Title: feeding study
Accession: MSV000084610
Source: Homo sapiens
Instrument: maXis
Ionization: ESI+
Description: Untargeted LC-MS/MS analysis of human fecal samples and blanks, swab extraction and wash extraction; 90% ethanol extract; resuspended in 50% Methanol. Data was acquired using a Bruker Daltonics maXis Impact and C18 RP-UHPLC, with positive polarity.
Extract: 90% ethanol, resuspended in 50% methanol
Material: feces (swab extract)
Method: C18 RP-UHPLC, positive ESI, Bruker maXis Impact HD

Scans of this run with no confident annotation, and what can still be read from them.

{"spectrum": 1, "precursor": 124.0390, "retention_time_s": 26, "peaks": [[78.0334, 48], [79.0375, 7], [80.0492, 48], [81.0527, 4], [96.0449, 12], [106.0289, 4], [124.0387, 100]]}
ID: Likely nicotinic acid, O=C(O)c1cccnc1 (C6H5NO2, [M+H]+). Class: Pyridines and derivatives. (p = 0.89).
Fragment ions: 78.0334 = C5H4N+ (CH2O2 lost); 80.0492 = C5H6N+ (CO2 lost); 96.0449 = C5H6NO+ (CO lost); 106.0289 = C6H4NO+ (H2O lost); 124.0387 = precursor
Possible structures for C6H5NO2 [M+H]+ (probability): nicotinic acid, O=C(O)c1cccnc1: 0.89; none of these: 0.11

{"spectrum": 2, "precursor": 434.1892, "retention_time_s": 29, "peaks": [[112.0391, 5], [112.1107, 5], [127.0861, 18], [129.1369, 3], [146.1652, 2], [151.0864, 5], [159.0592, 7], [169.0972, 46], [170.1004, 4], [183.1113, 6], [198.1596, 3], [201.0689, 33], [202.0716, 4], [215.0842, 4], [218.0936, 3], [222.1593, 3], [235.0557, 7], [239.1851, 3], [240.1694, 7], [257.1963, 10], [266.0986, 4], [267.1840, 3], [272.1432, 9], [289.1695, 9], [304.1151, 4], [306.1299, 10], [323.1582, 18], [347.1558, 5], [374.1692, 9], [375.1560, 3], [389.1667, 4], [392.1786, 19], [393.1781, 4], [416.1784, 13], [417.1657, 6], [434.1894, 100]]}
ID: C17H32N5O4S2+; most likely C17H31N5O4S2 as [M+H]+. No structure assigned. Class: Carboxylic acids and derivatives. (p = 0.85).
Fragment ions: 112.0391 = C5H6NO2+; 112.1107 = C7H14N+; 127.0861 = C6H11N2O+; 129.1369 = C7H17N2+; 146.1652 = C7H20N3+; 151.0864 = C8H11N2O+; 159.0592 = C6H11N2OS+; 169.0972 = C8H13N2O2+; 198.1596 = C10H20N3O+; 222.1593 = C12H20N3O+; 239.1851 = C12H23N4O+ (C5H9NO3S2 lost); 240.1694 = C12H22N3O2+ (C5H10N2O2S2 lost); 257.1963 = C12H25N4O2+ (C5H7NO2S2 lost); 266.0986 = C9H20N3O2S2+ (C8H12N2O2 lost); 267.1840 = C10H27N4O2S+ (C7H5NO2S lost); 272.1432 = C12H22N3O2S+ (C5H10N2O2S lost); 289.1695 = C12H25N4O2S+ (C5H7NO2S lost); 304.1151 = C12H22N3O2S2+ (C5H10N2O2 lost); 306.1299 = C12H24N3O2S2+ (C5H8N2O2 lost); 323.1582 = C12H27N4O2S2+ (C5H5NO2 lost); 374.1692 = C15H28N5O2S2+ (C2H4O2 lost); 389.1667 = C16H29N4O3S2+ (CH3NO lost); 392.1786 = C15H30N5O3S2+ (C2H2O lost); 416.1784 = C17H30N5O3S2+ (H2O lost); 417.1657 = C17H29N4O4S2+ (NH3 lost); 434.1894 = precursor

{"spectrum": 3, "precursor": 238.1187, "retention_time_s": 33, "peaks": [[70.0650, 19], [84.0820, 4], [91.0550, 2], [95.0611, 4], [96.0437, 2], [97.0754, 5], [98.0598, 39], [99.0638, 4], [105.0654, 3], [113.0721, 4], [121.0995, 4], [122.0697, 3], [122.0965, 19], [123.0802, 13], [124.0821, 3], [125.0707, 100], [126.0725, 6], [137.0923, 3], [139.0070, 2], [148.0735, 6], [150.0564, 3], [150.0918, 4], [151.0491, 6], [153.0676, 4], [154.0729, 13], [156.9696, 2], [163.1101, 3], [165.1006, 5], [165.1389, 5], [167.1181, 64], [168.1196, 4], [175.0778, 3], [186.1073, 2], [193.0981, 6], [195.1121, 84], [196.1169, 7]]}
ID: Best ion formula, uncertain: C11H16N3O3+. (p = 0.68).
Fragment ions: 70.0650 = C4H8N+ (C7H8N2O3 lost); 95.0611 = C5H7N2+ (C6H9NO3 lost); 97.0754 = C5H9N2+ (C6H7NO3 lost); 98.0598 = C5H8NO+ (C6H8N2O2 lost); 113.0721 = C5H9N2O+ (C6H7NO2 lost); 122.0965 = C8H12N+ (C3H4N2O3 lost); 125.0707 = C6H9N2O+ (C5H7NO2 lost); 150.0918 = C9H12NO+ (C2H4N2O2 lost); 151.0491 = C7H7N2O2+ (C4H9NO lost); 165.1006 = C9H13N2O+ (C2H3NO2 lost); 167.1181 = C9H15N2O+ (C2HNO2 lost); 193.0981 = C10H13N2O2+ (CH3NO lost); 195.1121 = C10H15N2O2+ (HNCO lost)

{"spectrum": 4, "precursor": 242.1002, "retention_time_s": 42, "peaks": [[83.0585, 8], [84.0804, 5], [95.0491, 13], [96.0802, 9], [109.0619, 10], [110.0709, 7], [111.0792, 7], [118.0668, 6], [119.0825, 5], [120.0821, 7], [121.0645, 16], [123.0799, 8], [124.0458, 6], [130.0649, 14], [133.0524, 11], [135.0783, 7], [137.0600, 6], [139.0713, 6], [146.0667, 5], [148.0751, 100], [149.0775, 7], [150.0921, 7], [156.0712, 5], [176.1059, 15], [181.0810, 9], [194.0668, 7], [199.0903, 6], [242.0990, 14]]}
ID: Tentatively pantothenic acid, CC(C)(CO)C(O)C(=O)NCCC(=O)O (C9H17NO5, [M+Na]+). This ion alone may not settle the call. (p = 0.59).
Fragment ions: 84.0804 = C5H10N+ (C4H7NaO5 lost); 95.0491 = C6H7O+ (C3H10NNaO4 lost); 96.0802 = C6H10N+ (C3H7NaO5 lost); 109.0619 = C5H10NaO+ (C4H7NO4 lost); 120.0821 = C8H10N+ (CH7NaO5 lost); 121.0645 = C8H9O+ (CH8NNaO4 lost); 130.0649 = C9H8N+ (H9NaO5 lost); 135.0783 = C7H12NaO+ (C2H5NO4 lost); 137.0600 = C8H9O2+ (CH8NNaO3 lost); 139.0713 = C6H12NaO2+ (C3H5NO3 lost); 148.0751 = C9H10NO+ (H7NaO4 lost); 150.0921 = C9H12NO+ (H5NaO4 lost); 242.0990 = precursor

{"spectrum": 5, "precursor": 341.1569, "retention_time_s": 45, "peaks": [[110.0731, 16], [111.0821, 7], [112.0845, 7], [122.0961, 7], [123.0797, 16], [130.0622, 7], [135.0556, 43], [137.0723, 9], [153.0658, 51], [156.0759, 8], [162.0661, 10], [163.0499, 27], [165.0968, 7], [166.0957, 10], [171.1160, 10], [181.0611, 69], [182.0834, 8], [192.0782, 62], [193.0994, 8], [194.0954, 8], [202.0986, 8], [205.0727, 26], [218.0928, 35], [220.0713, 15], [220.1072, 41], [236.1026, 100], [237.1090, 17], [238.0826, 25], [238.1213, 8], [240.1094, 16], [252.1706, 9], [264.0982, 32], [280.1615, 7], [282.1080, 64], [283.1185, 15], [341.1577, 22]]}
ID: No formula scored well. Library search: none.

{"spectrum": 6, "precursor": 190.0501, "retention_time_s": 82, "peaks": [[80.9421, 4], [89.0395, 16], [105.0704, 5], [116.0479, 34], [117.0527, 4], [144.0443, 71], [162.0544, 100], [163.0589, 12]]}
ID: Likely Kynurenic acid, O=C(O)c1cc(=O)c2ccccc2[nH]1 (C10H7NO3, [M+H]+). Class: Quinolines and derivatives. (p = 0.78).
Fragment ions: 89.0395 = C7H5+ (C3H3NO3 lost); 116.0479 = C8H6N+ (C2H2O3 lost); 144.0443 = C9H6NO+ (CH2O2 lost); 162.0544 = C9H8NO2+ (CO lost)
Possible structures for C10H7NO3 [M+H]+ (probability): Kynurenic acid, O=C(O)c1cc(=O)c2ccccc2[nH]1: 0.78; 8-hydroxy-2-quinolinecarboxylic acid, O=C(O)c1ccc2cccc(O)c2n1: 0.05; none of these: 0.17

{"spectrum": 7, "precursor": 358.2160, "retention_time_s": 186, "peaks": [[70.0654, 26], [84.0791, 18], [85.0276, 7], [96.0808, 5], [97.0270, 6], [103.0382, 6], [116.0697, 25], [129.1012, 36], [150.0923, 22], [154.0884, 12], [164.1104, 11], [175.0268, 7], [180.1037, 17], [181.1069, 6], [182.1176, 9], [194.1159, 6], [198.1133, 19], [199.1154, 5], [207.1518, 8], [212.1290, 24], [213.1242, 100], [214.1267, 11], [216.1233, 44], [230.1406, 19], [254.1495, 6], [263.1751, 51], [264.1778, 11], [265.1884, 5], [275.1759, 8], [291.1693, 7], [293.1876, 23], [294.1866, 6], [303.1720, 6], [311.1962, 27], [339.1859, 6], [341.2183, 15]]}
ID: Small ions: 116.0697 C5H10NO2+, 103.0382 C4H7O3+, 96.0808 C6H10N+, 84.0791 C5H10N+, 70.0654 C4H8N+. Often a marker: 84.0791 (lysine or pipecolate immonium), 70.0654 (proline immonium); isomers are possible. Formula candidates: C17H32N3O3S+ (score 0.13, explains 80%). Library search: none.

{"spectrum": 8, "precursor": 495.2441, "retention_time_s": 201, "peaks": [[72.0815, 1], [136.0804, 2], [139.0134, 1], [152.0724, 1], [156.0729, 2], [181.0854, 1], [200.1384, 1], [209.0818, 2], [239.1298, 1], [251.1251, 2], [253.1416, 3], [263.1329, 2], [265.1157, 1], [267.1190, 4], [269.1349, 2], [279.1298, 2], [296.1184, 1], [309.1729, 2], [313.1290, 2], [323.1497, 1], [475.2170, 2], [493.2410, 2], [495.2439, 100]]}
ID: C23H35N4O8+; most likely C23H34N4O8 as [M+H]+. No structure assigned. A better scan would help confirm this. (p = 0.83).
Fragment ions: 72.0815 = C4H10N+; 139.0134 = C5H3N2O3+; 181.0854 = C10H13O3+; 200.1384 = C9H18N3O2+; 263.1329 = C9H19N4O5+; 279.1298 = C9H19N4O6+; 313.1290 = C15H21O7+ (C8H14N4O lost); 323.1497 = C17H23O6+ (C6H12N4O2 lost)
Possible structures for C23H34N4O8 [M+H]+ (probability): CC(C)C(N)C(=O)NC(C(=O)NC(CCC(=O)O)C(=O)NC(Cc1ccccc1)C(=O)O)C(C)O (in silico): 0.14; none of these: 0.86

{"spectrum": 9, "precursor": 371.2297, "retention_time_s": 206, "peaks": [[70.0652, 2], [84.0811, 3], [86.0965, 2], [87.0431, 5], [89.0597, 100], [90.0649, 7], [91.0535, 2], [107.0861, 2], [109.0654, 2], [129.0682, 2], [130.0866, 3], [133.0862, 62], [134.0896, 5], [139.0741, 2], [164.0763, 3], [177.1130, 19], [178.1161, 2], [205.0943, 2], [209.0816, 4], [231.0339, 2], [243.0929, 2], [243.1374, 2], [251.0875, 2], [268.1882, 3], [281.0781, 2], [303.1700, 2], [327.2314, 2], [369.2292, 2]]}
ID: Likely Octaethylene glycol, OCCOCCOCCOCCOCCOCCOCCOCCO (C16H34O9, [M+H]+). Class: Organooxygen compounds. (p = 0.89).
Fragment ions: 87.0431 = C4H7O2+; 89.0597 = C4H9O2+ from *CCOCCO; 133.0862 = C6H13O3+ from *CCOCCOCCO; 177.1130 = C8H17O4+ from *CCOCCOCCOCCO
Possible structures for C16H34O9 [M+H]+ (probability): Octaethylene glycol, OCCOCCOCCOCCOCCOCCOCCOCCO: 0.89; none of these: 0.11

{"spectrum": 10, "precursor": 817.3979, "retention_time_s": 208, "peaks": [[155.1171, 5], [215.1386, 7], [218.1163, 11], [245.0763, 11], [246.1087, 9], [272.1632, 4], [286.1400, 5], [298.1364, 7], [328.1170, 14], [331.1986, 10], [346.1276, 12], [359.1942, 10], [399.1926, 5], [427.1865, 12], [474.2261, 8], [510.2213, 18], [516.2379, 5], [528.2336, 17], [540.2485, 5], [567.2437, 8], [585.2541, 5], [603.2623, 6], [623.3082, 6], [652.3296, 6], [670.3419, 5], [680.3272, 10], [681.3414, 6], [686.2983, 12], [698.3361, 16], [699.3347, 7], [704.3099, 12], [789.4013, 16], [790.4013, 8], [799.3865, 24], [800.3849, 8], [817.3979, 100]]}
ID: Losses from the precursor: H2O to 799.3865, CO to 789.4013. No formula scored well. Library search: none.

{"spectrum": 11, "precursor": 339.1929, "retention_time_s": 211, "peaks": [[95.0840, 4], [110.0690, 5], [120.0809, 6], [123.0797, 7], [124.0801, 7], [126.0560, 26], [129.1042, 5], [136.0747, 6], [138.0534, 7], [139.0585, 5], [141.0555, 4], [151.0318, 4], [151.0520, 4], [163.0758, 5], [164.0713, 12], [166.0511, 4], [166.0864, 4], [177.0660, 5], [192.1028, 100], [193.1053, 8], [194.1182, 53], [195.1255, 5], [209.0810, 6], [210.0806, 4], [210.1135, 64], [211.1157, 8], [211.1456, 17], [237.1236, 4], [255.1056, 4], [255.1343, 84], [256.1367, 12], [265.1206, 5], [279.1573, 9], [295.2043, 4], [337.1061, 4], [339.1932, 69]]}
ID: Small ions: 126.0560 C6H8NO2+, 120.0809 C8H10N+. Formula candidates: C17H27N2O5+ (score 0.15, explains 86%). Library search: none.

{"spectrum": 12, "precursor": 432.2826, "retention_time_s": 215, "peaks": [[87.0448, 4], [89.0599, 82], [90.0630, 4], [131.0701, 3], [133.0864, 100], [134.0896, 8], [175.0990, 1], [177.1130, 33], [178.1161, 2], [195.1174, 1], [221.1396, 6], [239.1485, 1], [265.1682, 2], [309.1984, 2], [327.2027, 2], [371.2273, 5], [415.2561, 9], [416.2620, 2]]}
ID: Likely Nonaethylene glycol, OCCOCCOCCOCCOCCOCCOCCOCCOCCO (C18H38O10, [M+NH4]+). Class: Organooxygen compounds. (p = 0.88).
Fragment ions: 87.0448 = C4H7O2+; 89.0599 = C4H9O2+ from *CCOCCO; 133.0864 = C6H13O3+ from *CCOCCOCCO; 177.1130 = C8H17O4+ from *CCOCCOCCOCCO; 221.1396 = C10H21O5+ from *CCOCCOCCOCCOCCO; 371.2273 = C16H35O9+ from *OCCOCCOCCOCCOCCOCCOCCOCCO; 415.2561 = C18H39O10+ (NH3 lost)
Possible structures for C18H38O10 [M+NH4]+ (probability): Nonaethylene glycol, OCCOCCOCCOCCOCCOCCOCCOCCOCCO: 0.88; none of these: 0.12

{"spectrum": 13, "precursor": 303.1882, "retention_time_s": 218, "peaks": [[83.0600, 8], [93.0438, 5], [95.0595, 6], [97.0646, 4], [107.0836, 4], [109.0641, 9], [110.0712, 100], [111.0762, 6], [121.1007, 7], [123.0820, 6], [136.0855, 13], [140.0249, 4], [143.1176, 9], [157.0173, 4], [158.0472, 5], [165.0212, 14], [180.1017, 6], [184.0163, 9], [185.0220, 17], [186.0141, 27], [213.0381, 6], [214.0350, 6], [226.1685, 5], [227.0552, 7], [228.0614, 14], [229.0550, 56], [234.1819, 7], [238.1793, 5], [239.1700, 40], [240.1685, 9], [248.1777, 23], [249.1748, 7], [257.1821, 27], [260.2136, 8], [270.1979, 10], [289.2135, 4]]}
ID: Losses from the precursor: CH2O2 to 257.1821, CH2O2 + H2O to 239.1700. No formula scored well. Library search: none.

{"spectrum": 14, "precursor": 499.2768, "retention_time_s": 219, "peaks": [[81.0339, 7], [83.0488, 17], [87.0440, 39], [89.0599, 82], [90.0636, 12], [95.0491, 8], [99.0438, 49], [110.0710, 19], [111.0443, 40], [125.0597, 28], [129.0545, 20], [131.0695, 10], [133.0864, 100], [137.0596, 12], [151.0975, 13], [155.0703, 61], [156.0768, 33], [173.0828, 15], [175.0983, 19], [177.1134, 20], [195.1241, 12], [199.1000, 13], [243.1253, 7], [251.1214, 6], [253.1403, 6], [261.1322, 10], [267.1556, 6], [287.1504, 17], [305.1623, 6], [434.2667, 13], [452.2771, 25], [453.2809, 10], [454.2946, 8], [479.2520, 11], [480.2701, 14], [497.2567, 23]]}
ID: C22H43O12+; most likely C22H42O12 as [M+H]+. No structure assigned. (p = 0.87).
Fragment ions: 81.0339 = C5H5O+; 83.0488 = C5H7O+; 87.0440 = C4H7O2+; 89.0599 = C4H9O2+; 95.0491 = C6H7O+; 99.0438 = C5H7O2+; 111.0443 = C6H7O2+; 125.0597 = C7H9O2+; 129.0545 = C6H9O3+; 131.0695 = C6H11O3+; 133.0864 = C6H13O3+; 137.0596 = C8H9O2+; 151.0975 = C6H15O4+; 155.0703 = C8H11O3+; 177.1134 = C8H17O4+; 195.1241 = C8H19O5+; 261.1322 = C12H21O6+
Possible structures for C22H42O12 [M+H]+ (probability): OCCOCCOCCOCCOC1COC2C(OCCOCCOCCOCCO)COC12: 0.23; O=C(CCCCC(=O)OCCOCCOCCOCCO)OCCOCCOCCOCCO: 0.22; none of these: 0.55

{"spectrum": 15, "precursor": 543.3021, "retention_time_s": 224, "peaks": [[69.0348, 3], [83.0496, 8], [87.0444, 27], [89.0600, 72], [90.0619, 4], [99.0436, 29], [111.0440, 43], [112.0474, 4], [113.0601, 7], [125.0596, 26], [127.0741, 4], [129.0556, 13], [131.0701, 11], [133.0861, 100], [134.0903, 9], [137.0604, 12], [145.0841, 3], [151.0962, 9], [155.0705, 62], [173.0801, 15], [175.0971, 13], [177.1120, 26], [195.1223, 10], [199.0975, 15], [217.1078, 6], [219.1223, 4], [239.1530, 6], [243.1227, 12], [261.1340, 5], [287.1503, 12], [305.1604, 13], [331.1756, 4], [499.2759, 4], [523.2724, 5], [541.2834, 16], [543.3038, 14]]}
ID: C24H47O13+; most likely C24H46O13 as [M+H]+. No structure assigned. (p = 0.87).
Fragment ions: 83.0496 = C5H7O+; 87.0444 = C4H7O2+; 89.0600 = C4H9O2+; 99.0436 = C5H7O2+; 111.0440 = C6H7O2+; 113.0601 = C6H9O2+; 125.0596 = C7H9O2+; 129.0556 = C6H9O3+; 131.0701 = C6H11O3+; 133.0861 = C6H13O3+; 137.0604 = C8H9O2+; 151.0962 = C6H15O4+; 155.0705 = C8H11O3+; 173.0801 = C8H13O4+; 175.0971 = C8H15O4+; 177.1120 = C8H17O4+; 195.1223 = C8H19O5+; 199.0975 = C10H15O4+; 217.1078 = C10H17O5+; 243.1227 = C12H19O5+; 261.1340 = C12H21O6+; 287.1503 = C14H23O6+; 305.1604 = C14H25O7+; 543.3038 = precursor
Possible structures for C24H46O13 [M+H]+ (probability): OCCOCCOCCOCCOCCOC1COC2C(OCCOCCOCCOCCO)COC12 (in silico): 0.09; O=C(O)CCCCC(=O)OCCOCCOCCOCCOCCOCCOCCOCCOCCO: 0.04; none of these: 0.87
